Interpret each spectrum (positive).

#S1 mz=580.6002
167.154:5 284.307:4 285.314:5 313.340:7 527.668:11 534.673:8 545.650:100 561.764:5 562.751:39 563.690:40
Ion formula probably C38H78NO2+. Some main peaks are unassigned, so the spectrum may be mixed. Elutes at 3901 s.

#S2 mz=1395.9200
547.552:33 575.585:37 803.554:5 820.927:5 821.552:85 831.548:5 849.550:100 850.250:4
Ion formula probably C75H138NaO17P2+. This scan alone may not settle the call. Some main peaks are unassigned, so the spectrum may be mixed. Elutes at 3909 s.

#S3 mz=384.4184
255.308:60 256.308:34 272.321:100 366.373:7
The ion is C25H54NO+. This scan alone may not settle the call. Some main peaks are unassigned, so the spectrum may be mixed. Elutes at 3905 s.

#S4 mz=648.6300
95.085:51[C7H11+] 96.090:10 97.101:90[C7H13+] 98.104:17 109.101:85[C8H13+] 110.105:9 111.117:100[C8H15+] 112.119:13 123.116:64[C9H15+] 124.120:11 125.132:37[C9H17+] 127.111:10[C8H15O+] 137.132:38[C10H17+] 140.033:8 149.131:13[C11H17+] 151.147:41[C11H19+] 152.151:11 156.137:9[C9H18NO+] 165.163:13[C12H21+] 179.179:9[C13H23+] 191.177:10 193.196:14[C14H25+] 239.236:8[C16H31O+] 250.252:9[C17H32N+] 252.267:16[C17H34N+] 264.268:94[C18H34N+] 268.263:19[C17H34NO+] 280.299:20[C19H38N+] 282.278:40[C18H36NO+] 291.338:10 292.299:94[C20H38N+] 300.289:56[C18H38NO2+] 310.309:14[C20H40NO+] 326.309:8 486.111:8 630.610:80
Probably Cer 42:2;O2, C42H81NO3, as [M+H]+. (p = 0.76). Elutes at 3901 s.

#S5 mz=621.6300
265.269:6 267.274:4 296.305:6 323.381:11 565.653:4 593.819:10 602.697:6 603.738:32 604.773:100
Ion formula probably C40H81N2O2+. This ion alone may not settle the call. Elutes at 3902 s.

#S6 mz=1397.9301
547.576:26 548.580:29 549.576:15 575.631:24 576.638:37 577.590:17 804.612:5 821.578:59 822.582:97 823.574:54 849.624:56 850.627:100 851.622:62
Ion formula probably C75H138NaO17P2+. What was isolated is the M+2 isotope of that ion. Elutes at 3912 s.

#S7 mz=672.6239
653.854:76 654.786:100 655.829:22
The ion is C42H83NNaO3+. This ion alone may not settle the call. Elutes at 3905 s.

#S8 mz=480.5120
109.086:5 294.875:4 296.338:4 322.184:4 339.377:34 354.374:47[C23H48NO+] 377.436:4 420.424:7 421.504:4 422.464:6 423.419:18 424.501:15 434.486:6 437.472:4[C30H61O+] 443.545:4 449.460:7 461.555:29 462.476:100 463.528:25
Ion formula probably C32H66NO+. (p = 0.80). Elutes at 3906 s.

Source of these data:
Organism or sample type: Homo sapiens
Acquired on: LTQ Orbitrap Velos
Preparation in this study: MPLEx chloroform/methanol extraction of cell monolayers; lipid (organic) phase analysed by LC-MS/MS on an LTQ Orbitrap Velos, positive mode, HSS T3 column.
Time: 36 h
Method: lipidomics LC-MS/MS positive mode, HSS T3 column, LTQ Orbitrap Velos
Treatment: mock infection
Material: primary human airway epithelial cells
Dataset: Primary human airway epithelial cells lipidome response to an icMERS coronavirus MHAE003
